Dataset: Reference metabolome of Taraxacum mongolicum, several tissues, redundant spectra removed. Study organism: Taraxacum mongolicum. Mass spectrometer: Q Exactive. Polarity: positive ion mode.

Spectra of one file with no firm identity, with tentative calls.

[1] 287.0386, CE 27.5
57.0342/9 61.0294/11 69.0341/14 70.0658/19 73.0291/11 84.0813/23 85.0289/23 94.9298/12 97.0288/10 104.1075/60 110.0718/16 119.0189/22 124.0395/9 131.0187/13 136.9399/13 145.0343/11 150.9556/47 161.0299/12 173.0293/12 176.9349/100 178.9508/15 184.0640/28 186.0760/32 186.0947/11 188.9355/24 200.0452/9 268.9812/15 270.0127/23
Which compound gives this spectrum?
Neutral losses: NH3 to 270.0127. Fragments with one fitting formula: 124.0395 C6H6NO2+, 97.0288 C5H5O2+, 85.0289 C4H5O2+, 84.0813 C5H10N+, 70.0658 C4H8N+. Formula: undetermined. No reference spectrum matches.

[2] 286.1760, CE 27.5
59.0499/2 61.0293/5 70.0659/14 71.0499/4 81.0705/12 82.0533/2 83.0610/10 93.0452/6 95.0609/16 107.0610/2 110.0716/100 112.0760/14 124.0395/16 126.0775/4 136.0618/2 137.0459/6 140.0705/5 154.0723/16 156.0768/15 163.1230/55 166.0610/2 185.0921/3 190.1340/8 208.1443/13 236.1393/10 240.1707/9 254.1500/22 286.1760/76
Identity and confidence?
Ion C13H24N3O4+, likely [M+H]+ of C13H23N3O4; structure open. Likely class: Carboxylic acids and derivatives.
Peak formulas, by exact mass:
61.0293 C2H5O2+
70.0659 C4H8N+
71.0499 C4H7O+
81.0705 C6H9+
83.0610 C4H7N2+
93.0452 C5H5N2+ loss of C8H19NO4
95.0609 C5H7N2+ loss of C8H17NO4
110.0716 C5H8N3+ loss of C8H16O4
124.0395 C6H6NO2+ loss of C7H18N2O2
140.0705 C7H10NO2+ loss of C6H14N2O2
156.0768 C6H10N3O2+ loss of C7H14O2
163.1230 C10H15N2+ loss of C3H9NO4
190.1340 C11H16N3+ loss of C2H8O4
208.1443 C11H18N3O+ loss of C2H6O3
236.1393 C12H18N3O2+ loss of CH6O2
240.1707 C12H22N3O2+ loss of CH2O2
254.1500 C12H20N3O3+ loss of CH4O
286.1760 C13H24N3O4+ (precursor)

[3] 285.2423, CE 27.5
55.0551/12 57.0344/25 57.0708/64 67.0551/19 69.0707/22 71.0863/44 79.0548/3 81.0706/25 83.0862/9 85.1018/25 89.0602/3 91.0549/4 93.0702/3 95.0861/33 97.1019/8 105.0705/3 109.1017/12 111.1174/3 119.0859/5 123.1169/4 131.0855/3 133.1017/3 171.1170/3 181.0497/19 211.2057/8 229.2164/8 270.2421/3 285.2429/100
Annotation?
Tentatively the lipid MG 14:0 (C17H34O4, [M+H-H2O]+).
Peak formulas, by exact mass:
55.0551 C4H7+
57.0344 C3H5O+
57.0708 C4H9+
67.0551 C5H7+
69.0707 C5H9+
71.0863 C5H11+
79.0548 C6H7+
81.0706 C6H9+
83.0862 C6H11+
85.1018 C6H13+
91.0549 C7H7+ loss of C10H26O3
93.0702 C7H9+ loss of C10H24O3
95.0861 C7H11+ loss of C10H22O3
97.1019 C7H13+ loss of C10H20O3
105.0705 C8H9+ loss of C9H24O3
109.1017 C8H13+ loss of C9H20O3
111.1174 C8H15+ loss of C9H18O3
119.0859 C9H11+ loss of C8H22O3
123.1169 C9H15+ loss of C8H18O3
131.0855 C10H11+ loss of C7H22O3
133.1017 C10H13+ loss of C7H20O3
211.2057 C14H27O+ loss of C3H6O2
229.2164 C14H29O2+ loss of C3H4O
285.2429 C17H33O3+ (precursor)

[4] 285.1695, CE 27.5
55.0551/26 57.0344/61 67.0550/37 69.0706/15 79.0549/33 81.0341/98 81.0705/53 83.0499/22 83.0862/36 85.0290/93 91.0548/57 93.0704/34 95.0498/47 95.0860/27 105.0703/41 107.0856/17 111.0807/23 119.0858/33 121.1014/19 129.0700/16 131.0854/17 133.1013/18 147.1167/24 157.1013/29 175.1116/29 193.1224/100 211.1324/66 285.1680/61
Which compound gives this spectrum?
Formula candidates: C15H25O5+ (score 0.66, explains 71%). The first would be C15H24O5 as [M+H]+. Assuming C15H25O5+: fragments: 211.1324 C12H19O3+, 193.1224 C12H17O2+, 175.1116 C12H15O+, 157.1013 C12H13+, 147.1167 C11H15+, 133.1013 C10H13+, 131.0854 C10H11+, 129.0700 C10H9+, 121.1014 C9H13+, 119.0858 C9H11+, 111.0807 C7H11O+, 107.0856 C8H11+, 105.0703 C8H9+, 95.0860 C7H11+, 95.0498 C6H7O+, 93.0704 C7H9+, 91.0548 C7H7+, 85.0290 C4H5O2+, 83.0862 C6H11+, 83.0499 C5H7O+, 81.0705 C6H9+, 81.0341 C5H5O+, 79.0549 C6H7+, 69.0706 C5H9+, 67.0550 C5H7+, 57.0344 C3H5O+, 55.0551 C4H7+. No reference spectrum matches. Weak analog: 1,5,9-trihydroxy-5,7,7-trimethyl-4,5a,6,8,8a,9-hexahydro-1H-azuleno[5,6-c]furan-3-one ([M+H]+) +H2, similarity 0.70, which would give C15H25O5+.

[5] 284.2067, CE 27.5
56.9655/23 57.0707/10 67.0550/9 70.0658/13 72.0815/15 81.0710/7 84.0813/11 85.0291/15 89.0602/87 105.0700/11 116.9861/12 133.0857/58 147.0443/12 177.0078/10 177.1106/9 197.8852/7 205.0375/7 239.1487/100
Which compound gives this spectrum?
[M+NH4]+ of C12H26O6; best candidate, uncertain: 3,6,9,12,15-Pentaoxaheptadecan-1-ol, CCOCCOCCOCCOCCOCCO.
Possible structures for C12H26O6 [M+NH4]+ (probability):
3,6,9,12,15-Pentaoxaheptadecan-1-ol, CCOCCOCCOCCOCCOCCO 0.51
other 0.49
Peak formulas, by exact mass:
57.0707 C4H9+
67.0550 C5H7+
81.0710 C6H9+
85.0291 C4H5O2+ loss of C8H25NO4
89.0602 C4H9O2+ loss of C8H21NO4
105.0700 C8H9+ loss of C4H21NO6
133.0857 C6H13O3+ loss of C6H17NO3
239.1487 C10H23O6+ loss of C2H7N

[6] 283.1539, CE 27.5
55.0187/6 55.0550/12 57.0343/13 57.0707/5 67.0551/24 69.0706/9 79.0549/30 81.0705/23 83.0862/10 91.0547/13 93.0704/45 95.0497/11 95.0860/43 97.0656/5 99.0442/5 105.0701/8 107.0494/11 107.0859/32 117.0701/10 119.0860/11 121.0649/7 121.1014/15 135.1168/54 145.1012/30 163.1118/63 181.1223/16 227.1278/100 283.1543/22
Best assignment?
Ion C15H23O5+, likely [M+H]+ of C15H22O5; structure open.
Peak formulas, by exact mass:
55.0187 C3H3O+
55.0550 C4H7+
57.0343 C3H5O+
57.0707 C4H9+
67.0551 C5H7+
69.0706 C5H9+
79.0549 C6H7+
81.0705 C6H9+
83.0862 C6H11+
91.0547 C7H7+ loss of C8H16O5
93.0704 C7H9+ loss of C8H14O5
95.0497 C6H7O+ loss of C9H16O4
95.0860 C7H11+ loss of C8H12O5
97.0656 C6H9O+ loss of C9H14O4
99.0442 C5H7O2+ loss of C10H16O3
105.0701 C8H9+ loss of C7H14O5
107.0494 C7H7O+ loss of C8H16O4
107.0859 C8H11+ loss of C7H12O5
117.0701 C9H9+ loss of C6H14O5
119.0860 C9H11+ loss of C6H12O5
121.0649 C8H9O+ loss of C7H14O4
121.1014 C9H13+ loss of C6H10O5
135.1168 C10H15+ loss of C5H8O5
145.1012 C11H13+ loss of C4H10O5
163.1118 C11H15O+ loss of C4H8O4
181.1223 C11H17O2+ loss of C4H6O3
227.1278 C12H19O4+ loss of C3H4O
283.1543 C15H23O5+ (precursor)

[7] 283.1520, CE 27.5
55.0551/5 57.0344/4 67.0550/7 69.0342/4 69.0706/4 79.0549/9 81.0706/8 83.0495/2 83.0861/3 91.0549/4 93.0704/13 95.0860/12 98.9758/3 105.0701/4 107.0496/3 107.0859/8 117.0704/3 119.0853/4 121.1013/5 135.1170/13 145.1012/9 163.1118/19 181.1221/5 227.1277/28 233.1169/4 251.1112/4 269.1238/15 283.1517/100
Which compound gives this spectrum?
Fragments with one fitting formula: 145.1012 C11H13+, 121.1013 C9H13+, 119.0853 C9H11+, 117.0704 C9H9+, 107.0859 C8H11+, 105.0701 C8H9+, 95.0860 C7H11+, 93.0704 C7H9+, 91.0549 C7H7+, 83.0861 C6H11+, 83.0495 C5H7O+. Formula: undetermined. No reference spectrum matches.

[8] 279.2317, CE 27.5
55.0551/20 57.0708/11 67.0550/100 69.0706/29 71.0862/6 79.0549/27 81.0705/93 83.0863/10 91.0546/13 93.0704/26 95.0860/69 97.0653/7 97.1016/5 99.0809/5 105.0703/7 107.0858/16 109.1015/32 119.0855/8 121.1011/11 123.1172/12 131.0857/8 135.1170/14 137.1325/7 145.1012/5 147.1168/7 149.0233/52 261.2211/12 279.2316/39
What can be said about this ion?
Tentatively the lipid FA 18:2;O (C18H32O3, [M+H-H2O]+).
Peak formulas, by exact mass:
55.0551 C4H7+
57.0708 C4H9+
67.0550 C5H7+
69.0706 C5H9+
71.0862 C5H11+
79.0549 C6H7+
81.0705 C6H9+ loss of C12H22O2
83.0863 C6H11+ loss of C12H20O2
91.0546 C7H7+ loss of C11H24O2
93.0704 C7H9+ loss of C11H22O2
95.0860 C7H11+ loss of C11H20O2
97.0653 C6H9O+ loss of C12H22O
97.1016 C7H13+ loss of C11H18O2
99.0809 C6H11O+ loss of C12H20O
105.0703 C8H9+ loss of C10H22O2
107.0858 C8H11+ loss of C10H20O2
109.1015 C8H13+ loss of C10H18O2
119.0855 C9H11+ loss of C9H20O2
121.1011 C9H13+ loss of C9H18O2
123.1172 C9H15+ loss of C9H16O2
131.0857 C10H11+ loss of C8H20O2
135.1170 C10H15+ loss of C8H16O2
137.1325 C10H17+ loss of C8H14O2
145.1012 C11H13+ loss of C7H18O2
147.1168 C11H15+ loss of C7H16O2
261.2211 C18H29O+ loss of H2O
279.2316 C18H31O2+ (precursor)

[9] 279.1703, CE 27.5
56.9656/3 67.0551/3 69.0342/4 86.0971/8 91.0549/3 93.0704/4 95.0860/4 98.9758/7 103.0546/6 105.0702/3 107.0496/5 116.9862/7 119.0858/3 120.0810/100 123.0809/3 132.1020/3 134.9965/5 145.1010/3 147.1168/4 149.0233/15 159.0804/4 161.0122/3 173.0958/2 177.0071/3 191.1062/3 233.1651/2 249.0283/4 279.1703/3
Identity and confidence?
Ion C15H23N2O3+, likely [M+H]+ of C15H22N2O3; structure open. Likely class: Carboxylic acids and derivatives.
Possible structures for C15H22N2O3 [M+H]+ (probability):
Phenylalanylisoleucine, CCC(C)C(NC(=O)C(N)Cc1ccccc1)C(=O)O 0.07
H-Phe-Leu-OH, CC(C)CC(NC(=O)C(N)Cc1ccccc1)C(=O)O 0.03
other 0.90
Peak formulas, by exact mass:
86.0971 C5H12N+ loss of C10H11NO3
95.0860 C7H11+ loss of C8H12N2O3
103.0546 C8H7+ loss of C7H16N2O3
107.0496 C7H7O+ loss of C8H16N2O2
120.0810 C8H10N+ loss of C7H13NO3
149.0233 C8H5O3+ loss of C7H18N2
159.0804 C11H11O+ loss of C4H12N2O2
279.1703 C15H23N2O3+ (precursor)

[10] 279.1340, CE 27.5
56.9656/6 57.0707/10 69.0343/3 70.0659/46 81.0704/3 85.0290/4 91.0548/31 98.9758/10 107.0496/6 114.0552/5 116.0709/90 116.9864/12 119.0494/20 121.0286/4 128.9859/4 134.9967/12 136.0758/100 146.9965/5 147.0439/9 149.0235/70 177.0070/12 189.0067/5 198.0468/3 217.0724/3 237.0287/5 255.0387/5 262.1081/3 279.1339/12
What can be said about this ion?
Tentatively tyrosyl-proline, NC(Cc1ccc(O)cc1)C(=O)N1CCCC1C(=O)O or a related isomer (C14H18N2O4, [M+H]+).
Possible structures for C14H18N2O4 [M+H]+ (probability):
tyrosyl-proline, NC(Cc1ccc(O)cc1)C(=O)N1CCCC1C(=O)O 0.66
other 0.34
Peak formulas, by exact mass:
57.0707 C4H9+
70.0659 C4H8N+
91.0548 C7H7+ loss of C7H12N2O4
107.0496 C7H7O+ loss of C7H12N2O3
114.0552 C5H8NO2+ loss of C9H11NO2
116.0709 C5H10NO2+ loss of C9H9NO2
119.0494 C8H7O+ loss of C6H12N2O3
136.0758 C8H10NO+ loss of C6H9NO3
147.0439 C9H7O2+ loss of C5H12N2O2
149.0235 C8H5O3+ loss of C6H14N2O
279.1339 C14H19N2O4+ (precursor)

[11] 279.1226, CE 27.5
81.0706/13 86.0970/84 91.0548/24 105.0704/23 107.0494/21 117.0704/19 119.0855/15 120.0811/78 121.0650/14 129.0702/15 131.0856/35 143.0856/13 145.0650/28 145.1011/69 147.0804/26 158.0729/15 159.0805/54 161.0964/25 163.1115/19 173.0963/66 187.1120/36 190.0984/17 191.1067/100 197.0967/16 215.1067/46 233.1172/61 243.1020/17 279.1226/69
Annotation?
Neutral losses: CH2O2 to 233.1172, CH2O2 + H2O to 215.1067, C5H8O4 to 147.0804, C6H10O5 to 117.0704. Fragments with one fitting formula: 159.0805 C11H11O+, 147.0804 C10H11O+, 145.1011 C11H13+, 143.0856 C11H11+, 131.0856 C10H11+, 129.0702 C10H9+, 121.0650 C8H9O+, 120.0811 C8H10N+, 119.0855 C9H11+, 117.0704 C9H9+, 107.0494 C7H7O+, 105.0704 C8H9+, 91.0548 C7H7+, 86.0970 C5H12N+. Formula: undetermined. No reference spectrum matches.

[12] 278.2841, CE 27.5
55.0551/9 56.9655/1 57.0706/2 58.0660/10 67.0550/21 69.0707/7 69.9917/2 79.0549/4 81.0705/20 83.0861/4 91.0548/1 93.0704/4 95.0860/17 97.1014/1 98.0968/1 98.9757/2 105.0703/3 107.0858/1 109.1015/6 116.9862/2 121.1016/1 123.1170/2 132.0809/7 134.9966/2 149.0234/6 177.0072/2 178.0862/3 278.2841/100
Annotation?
Ion C19H36N+, likely [M+H]+ of C19H35N; structure open.
Peak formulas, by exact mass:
55.0551 C4H7+
57.0706 C4H9+
58.0660 C3H8N+
67.0550 C5H7+
69.0707 C5H9+
79.0549 C6H7+ loss of C13H29N
81.0705 C6H9+ loss of C13H27N
83.0861 C6H11+ loss of C13H25N
91.0548 C7H7+ loss of C12H29N
93.0704 C7H9+ loss of C12H27N
95.0860 C7H11+ loss of C12H25N
97.1014 C7H13+ loss of C12H23N
98.0968 C6H12N+ loss of C13H24
105.0703 C8H9+ loss of C11H27N
107.0858 C8H11+ loss of C11H25N
109.1015 C8H13+ loss of C11H23N
121.1016 C9H13+ loss of C10H23N
123.1170 C9H15+ loss of C10H21N
278.2841 C19H36N+ (precursor)

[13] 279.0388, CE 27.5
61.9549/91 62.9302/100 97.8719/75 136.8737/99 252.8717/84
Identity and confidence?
Reads as inorganic or metal-containing ion.

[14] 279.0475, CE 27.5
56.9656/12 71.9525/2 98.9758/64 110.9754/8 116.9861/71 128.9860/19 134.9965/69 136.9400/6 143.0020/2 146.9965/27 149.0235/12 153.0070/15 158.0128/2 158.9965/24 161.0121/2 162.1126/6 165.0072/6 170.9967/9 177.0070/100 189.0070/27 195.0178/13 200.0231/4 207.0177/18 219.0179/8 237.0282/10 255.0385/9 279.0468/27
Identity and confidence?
Likely calcium adduct ion: CaC5H16N2O7Na+.

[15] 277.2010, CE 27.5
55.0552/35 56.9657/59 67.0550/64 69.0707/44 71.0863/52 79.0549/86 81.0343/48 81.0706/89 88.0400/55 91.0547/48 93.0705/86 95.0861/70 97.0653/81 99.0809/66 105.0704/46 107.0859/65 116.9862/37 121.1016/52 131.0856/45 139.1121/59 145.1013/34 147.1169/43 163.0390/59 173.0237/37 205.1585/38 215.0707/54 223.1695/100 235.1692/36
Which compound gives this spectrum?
Ion formula probably C14H29O5+.
Peak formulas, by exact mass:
55.0552 C4H7+
67.0550 C5H7+
69.0707 C5H9+
71.0863 C5H11+
79.0549 C6H7+ loss of C8H22O5
81.0343 C5H5O+ loss of C9H24O4
81.0706 C6H9+ loss of C8H20O5
91.0547 C7H7+ loss of C7H22O5
93.0705 C7H9+ loss of C7H20O5
95.0861 C7H11+ loss of C7H18O5
97.0653 C6H9O+ loss of C8H20O4
99.0809 C6H11O+ loss of C8H18O4
105.0704 C8H9+ loss of C6H20O5
107.0859 C8H11+ loss of C6H18O5
121.1016 C9H13+ loss of C5H16O5
131.0856 C10H11+ loss of C4H18O5
139.1121 C9H15O+ loss of C5H14O4
145.1013 C11H13+ loss of C3H16O5
147.1169 C11H15+ loss of C3H14O5
205.1585 C14H21O+ loss of H8O4
223.1695 C14H23O2+ loss of 3 H2O
